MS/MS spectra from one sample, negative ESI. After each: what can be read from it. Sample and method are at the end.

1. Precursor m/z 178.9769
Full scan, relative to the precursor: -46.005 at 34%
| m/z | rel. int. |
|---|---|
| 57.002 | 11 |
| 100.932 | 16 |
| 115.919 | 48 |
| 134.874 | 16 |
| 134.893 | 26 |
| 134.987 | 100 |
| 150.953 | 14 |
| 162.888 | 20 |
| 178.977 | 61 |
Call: Reads as inorganic or metal-containing ion. Estimated probability 0.80. Retention time: 5.1 min. Collision energy 21.5.

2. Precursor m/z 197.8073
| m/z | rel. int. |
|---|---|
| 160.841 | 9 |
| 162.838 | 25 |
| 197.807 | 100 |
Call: Reads as inorganic or metal-containing ion. Estimated probability 0.65. Retention time: 4.7 min. Collision energy 21.5.

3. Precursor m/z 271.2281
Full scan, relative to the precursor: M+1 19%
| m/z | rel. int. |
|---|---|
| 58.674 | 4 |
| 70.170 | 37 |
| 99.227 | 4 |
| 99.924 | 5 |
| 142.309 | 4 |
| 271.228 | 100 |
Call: Ion formula probably C16H31O3-. A better scan would help confirm this. Retention time: 5.3 min. Collision energy 21.5.

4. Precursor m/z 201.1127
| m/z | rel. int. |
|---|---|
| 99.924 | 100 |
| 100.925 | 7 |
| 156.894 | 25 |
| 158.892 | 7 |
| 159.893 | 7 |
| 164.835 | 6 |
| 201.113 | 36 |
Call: Reads as inorganic or metal-containing ion. Estimated probability 0.80. The spectrum may be mixed. Retention time: 4.8 min. Collision energy 21.5.

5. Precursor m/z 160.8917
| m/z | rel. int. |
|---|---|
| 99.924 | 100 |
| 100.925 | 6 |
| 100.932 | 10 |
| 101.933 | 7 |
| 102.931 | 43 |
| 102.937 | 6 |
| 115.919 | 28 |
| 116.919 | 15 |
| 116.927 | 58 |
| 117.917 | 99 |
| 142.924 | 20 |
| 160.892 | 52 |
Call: Reads as inorganic or metal-containing ion. Estimated probability 0.80. The spectrum may be mixed. Retention time: 4.7 min. Collision energy 21.5.

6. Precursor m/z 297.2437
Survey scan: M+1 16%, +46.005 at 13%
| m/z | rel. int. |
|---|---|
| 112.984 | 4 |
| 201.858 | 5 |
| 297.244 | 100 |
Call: Ion formula probably C18H33O3-. A better scan would help confirm this. Retention time: 4.8 min. Collision energy 21.5.

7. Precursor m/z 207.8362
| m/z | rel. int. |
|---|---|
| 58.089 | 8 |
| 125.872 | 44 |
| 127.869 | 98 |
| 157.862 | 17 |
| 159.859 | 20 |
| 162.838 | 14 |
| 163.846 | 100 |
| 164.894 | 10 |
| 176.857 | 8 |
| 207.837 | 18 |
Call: Reads as inorganic or metal-containing ion. Estimated probability 0.80. Retention time: 4.7 min. Collision energy 21.5.

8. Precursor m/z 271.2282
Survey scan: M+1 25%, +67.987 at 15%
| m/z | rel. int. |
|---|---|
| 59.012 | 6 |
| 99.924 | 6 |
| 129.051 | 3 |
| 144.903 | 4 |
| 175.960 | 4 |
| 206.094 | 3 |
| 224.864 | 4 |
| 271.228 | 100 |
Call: Ion formula probably C16H31O3-. A better scan would help confirm this. Retention time: 4.8 min. Collision energy 21.5.

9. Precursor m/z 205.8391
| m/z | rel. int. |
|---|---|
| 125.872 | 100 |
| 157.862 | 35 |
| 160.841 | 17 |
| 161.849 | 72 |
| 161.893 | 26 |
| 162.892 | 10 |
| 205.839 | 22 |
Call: Reads as inorganic or metal-containing ion. Estimated probability 0.80. Retention time: 4.7 min. Collision energy 21.5.

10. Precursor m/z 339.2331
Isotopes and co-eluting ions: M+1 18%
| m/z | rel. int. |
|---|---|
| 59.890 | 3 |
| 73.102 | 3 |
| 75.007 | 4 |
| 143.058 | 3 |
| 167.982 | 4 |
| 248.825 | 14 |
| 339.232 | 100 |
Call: Composition C23H31O2-; not identified further. A better scan would help confirm this. Retention time: 4.9 min. Collision energy 21.5.

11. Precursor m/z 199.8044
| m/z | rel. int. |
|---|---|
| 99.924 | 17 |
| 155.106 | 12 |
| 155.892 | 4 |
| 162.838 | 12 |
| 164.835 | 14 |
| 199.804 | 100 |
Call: Reads as inorganic or metal-containing ion. Estimated probability 0.80. The spectrum may be mixed. Retention time: 4.7 min. Collision energy 21.5.

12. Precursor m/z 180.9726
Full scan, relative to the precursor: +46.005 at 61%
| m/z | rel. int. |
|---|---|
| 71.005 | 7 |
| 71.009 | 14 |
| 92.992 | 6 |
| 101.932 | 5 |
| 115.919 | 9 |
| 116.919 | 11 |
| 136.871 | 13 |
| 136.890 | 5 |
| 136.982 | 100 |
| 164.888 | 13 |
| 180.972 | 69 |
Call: Reads as inorganic or metal-containing ion. Estimated probability 0.80. Retention time: 4.8 min. Collision energy 21.5.

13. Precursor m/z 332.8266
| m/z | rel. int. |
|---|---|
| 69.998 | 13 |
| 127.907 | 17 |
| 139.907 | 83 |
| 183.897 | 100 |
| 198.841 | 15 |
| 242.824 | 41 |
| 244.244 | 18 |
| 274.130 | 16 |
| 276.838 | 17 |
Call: Reads as inorganic or metal-containing ion. Estimated probability 0.80. Retention time: 4.6 min. Collision energy 21.5.

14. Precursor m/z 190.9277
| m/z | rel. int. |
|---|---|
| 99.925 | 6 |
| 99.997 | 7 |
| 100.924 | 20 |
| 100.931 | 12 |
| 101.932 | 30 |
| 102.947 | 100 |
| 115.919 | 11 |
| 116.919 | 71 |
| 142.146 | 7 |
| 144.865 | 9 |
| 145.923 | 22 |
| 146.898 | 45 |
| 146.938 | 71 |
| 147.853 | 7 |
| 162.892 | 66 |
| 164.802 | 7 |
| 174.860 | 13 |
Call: Reads as inorganic or metal-containing ion. Estimated probability 0.80. The spectrum may be mixed. Retention time: 5.1 min. Collision energy 21.5.

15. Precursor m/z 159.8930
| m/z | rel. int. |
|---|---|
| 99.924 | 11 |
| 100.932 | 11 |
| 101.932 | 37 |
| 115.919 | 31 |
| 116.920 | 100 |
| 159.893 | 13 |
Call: Reads as inorganic or metal-containing ion. Estimated probability 0.80. The spectrum may be mixed. Retention time: 4.9 min. Collision energy 21.5.

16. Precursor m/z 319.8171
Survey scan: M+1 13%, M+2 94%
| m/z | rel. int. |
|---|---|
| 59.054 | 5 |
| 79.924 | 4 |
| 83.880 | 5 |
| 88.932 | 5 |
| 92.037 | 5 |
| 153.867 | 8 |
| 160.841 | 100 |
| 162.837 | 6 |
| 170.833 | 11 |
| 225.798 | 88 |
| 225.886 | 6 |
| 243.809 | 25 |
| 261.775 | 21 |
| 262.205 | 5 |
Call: Reads as inorganic or metal-containing ion. Estimated probability 0.80. Retention time: 4.7 min. Collision energy 21.5.

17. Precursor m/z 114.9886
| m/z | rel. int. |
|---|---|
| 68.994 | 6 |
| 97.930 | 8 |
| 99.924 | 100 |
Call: Reads as inorganic or metal-containing ion. A better scan would help confirm this. Estimated probability 0.78. The spectrum may be mixed. Retention time: 5.2 min. Collision energy 21.5.

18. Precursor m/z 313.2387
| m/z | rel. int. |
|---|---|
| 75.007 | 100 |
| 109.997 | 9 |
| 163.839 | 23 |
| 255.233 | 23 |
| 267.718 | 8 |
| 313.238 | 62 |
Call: C18H33O4-; most likely C18H34O4 as [M-H]-. No structure assigned. Much of the strong signal is not assigned to this ion. Retention time: 5.0 min. Collision energy 21.5.

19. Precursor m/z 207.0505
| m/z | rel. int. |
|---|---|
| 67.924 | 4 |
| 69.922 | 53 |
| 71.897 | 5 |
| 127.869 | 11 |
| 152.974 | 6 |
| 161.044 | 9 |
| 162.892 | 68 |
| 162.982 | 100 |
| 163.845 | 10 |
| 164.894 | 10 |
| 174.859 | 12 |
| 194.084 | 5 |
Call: Reads as inorganic or metal-containing ion. Estimated probability 0.80. The spectrum may be mixed. Retention time: 4.8 min. Collision energy 21.5.

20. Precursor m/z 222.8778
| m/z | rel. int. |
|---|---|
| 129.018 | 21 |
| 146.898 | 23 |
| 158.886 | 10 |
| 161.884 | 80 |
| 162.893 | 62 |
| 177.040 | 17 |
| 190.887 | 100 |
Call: Reads as inorganic or metal-containing ion. Estimated probability 0.80. Retention time: 5.1 min. Collision energy 21.5.

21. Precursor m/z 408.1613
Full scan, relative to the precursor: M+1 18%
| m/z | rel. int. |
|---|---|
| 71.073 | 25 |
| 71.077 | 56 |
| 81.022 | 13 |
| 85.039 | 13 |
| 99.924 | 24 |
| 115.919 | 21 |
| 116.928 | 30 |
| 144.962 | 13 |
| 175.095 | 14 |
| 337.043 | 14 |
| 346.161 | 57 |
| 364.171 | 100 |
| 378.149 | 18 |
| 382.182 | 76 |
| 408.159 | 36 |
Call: Precursor loses CH2O to 378.149, CO2 to 364.171. Retention time: 5.4 min. Collision energy 21.5.

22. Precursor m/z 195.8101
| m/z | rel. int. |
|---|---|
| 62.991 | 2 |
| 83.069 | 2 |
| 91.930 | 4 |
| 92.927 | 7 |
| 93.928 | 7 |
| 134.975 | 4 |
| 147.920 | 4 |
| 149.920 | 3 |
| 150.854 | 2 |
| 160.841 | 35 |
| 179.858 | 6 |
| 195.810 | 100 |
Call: Reads as inorganic or metal-containing ion. Estimated probability 0.80. Retention time: 4.7 min. Collision energy 21.5.

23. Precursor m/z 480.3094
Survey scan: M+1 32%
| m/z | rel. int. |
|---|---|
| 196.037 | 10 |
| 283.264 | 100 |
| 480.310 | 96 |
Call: Probably LPE 18:0, C23H48NO7P, as [M-H]-. Estimated probability 0.80. Retention time: 4.8 min. Collision energy 21.5.
Peak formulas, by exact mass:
  196.037 C5H11NO5P-
  283.264 C18H35O2-
  480.310 precursor

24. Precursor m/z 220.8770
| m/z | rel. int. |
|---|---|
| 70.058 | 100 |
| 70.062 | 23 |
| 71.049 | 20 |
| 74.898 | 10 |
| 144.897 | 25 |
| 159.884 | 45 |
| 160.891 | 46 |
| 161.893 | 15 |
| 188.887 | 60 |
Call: Reads as inorganic or metal-containing ion. Estimated probability 0.80. The spectrum may be mixed. Retention time: 5.0 min. Collision energy 21.5.

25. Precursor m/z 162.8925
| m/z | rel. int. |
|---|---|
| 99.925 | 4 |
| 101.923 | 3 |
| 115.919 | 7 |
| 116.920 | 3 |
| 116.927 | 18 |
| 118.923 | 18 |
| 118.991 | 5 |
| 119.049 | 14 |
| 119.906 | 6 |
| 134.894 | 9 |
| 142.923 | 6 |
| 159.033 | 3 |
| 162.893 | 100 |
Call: Reads as inorganic or metal-containing ion. Estimated probability 0.80. The spectrum may be mixed. Retention time: 4.7 min. Collision energy 21.5.

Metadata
Organism or sample type: Solanum lycopersicum
Instrument: Thermo Q Exactive Plus Orbitrap
Preparation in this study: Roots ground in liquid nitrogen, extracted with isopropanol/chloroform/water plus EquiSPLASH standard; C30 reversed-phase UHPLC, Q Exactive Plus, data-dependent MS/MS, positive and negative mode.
Method: C30 reversed phase, negative mode
Extract: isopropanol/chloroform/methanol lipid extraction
Strain: Moneymaker
Material: roots
Treatment: hypoxia (48 h waterlogging)
Data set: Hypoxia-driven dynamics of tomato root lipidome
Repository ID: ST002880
